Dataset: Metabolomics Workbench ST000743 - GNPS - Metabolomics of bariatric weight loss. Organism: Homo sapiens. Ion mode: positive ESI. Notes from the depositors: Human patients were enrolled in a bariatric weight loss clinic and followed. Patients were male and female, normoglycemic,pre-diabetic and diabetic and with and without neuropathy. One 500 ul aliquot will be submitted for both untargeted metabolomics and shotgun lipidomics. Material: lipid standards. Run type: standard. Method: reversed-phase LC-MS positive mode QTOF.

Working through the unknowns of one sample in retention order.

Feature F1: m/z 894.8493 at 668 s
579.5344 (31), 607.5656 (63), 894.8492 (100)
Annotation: C56H112NO6+; most likely C56H108O6 as [M+NH4]+. No structure assigned. Class: Glycerolipids. Estimated probability 0.99.
Peaks: 579.5344 C37H71O4+; 607.5656 C39H75O4+; 894.8492 C56H112NO6+ precursor

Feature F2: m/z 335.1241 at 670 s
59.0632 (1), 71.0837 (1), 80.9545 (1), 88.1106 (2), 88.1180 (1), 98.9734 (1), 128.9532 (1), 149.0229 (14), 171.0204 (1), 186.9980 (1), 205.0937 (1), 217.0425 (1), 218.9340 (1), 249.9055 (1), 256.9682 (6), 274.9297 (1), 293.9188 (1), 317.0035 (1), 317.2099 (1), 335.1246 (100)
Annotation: [M+Na]+ of C19H20O4; probably Benzyl butyl phthalate, CCCCOC(=O)c1ccccc1C(=O)OCc1ccccc1 or a near isomer. This ion alone may not settle the call. Estimated probability 0.80.
Peaks: 149.0229 C8H5O3+; 335.1246 C19H20NaO4+ precursor

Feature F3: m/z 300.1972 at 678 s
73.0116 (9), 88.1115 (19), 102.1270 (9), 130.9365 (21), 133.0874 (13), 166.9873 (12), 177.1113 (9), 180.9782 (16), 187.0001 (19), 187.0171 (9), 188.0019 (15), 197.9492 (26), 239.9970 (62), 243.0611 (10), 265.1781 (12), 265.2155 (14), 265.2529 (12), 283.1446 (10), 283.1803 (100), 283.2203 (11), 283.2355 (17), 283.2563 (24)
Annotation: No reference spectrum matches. No formula scored well. Small ions: 102.1270 C6H16N+, 88.1115 C5H14N+.

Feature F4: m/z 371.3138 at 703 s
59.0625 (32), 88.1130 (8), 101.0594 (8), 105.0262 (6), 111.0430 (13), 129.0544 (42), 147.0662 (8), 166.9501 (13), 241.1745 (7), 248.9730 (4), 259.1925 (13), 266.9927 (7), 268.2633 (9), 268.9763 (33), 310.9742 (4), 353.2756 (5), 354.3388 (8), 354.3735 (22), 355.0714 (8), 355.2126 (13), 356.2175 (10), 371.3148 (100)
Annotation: Ion formula probably C22H43O4+.

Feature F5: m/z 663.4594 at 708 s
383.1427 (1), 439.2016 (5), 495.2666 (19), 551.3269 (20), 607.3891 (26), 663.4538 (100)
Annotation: Likely Tris(2,4-di-tert-butylphenyl)phosphate, CC(C)(C)c1ccc(OP(=O)(Oc2ccc(C(C)(C)C)cc2C(C)(C)C)Oc2ccc(C(C)(C)C)cc2C(C)(C)C)c(C(C)(C)C)c1 (C42H63O4P, [M+H]+). Estimated probability 0.79.
Peaks: 383.1427 C22H24O4P+; 439.2016 C26H32O4P+; 495.2666 C30H40O4P+; 551.3269 C34H48O4P+; 607.3891 C38H56O4P+ loss of C4H8; 663.4538 C42H64O4P+ precursor
Possible structures for C42H63O4P [M+H]+ (probability): Tris(2,4-di-tert-butylphenyl)phosphate, CC(C)(C)c1ccc(OP(=O)(Oc2ccc(C(C)(C)C)cc2C(C)(C)C)Oc2ccc(C(C)(C)C)cc2C(C)(C)C)c(C(C)(C)C)c1 0.79; tris(3,5-ditert-butylphenyl) phosphate, CC(C)(C)c1cc(OP(=O)(Oc2cc(C(C)(C)C)cc(C(C)(C)C)c2)Oc2cc(C(C)(C)C)cc(C(C)(C)C)c2)cc(C(C)(C)C)c1 0.04; other 0.17

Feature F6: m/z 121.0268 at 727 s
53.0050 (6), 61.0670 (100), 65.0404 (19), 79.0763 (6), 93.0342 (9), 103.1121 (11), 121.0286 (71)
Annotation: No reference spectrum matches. No formula scored well.

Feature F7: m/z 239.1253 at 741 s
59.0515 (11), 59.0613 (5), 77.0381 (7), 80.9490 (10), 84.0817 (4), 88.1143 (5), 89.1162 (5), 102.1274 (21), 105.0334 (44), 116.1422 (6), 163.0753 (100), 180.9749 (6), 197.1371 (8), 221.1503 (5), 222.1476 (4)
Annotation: Ion formula probably C11H20NaO4+.
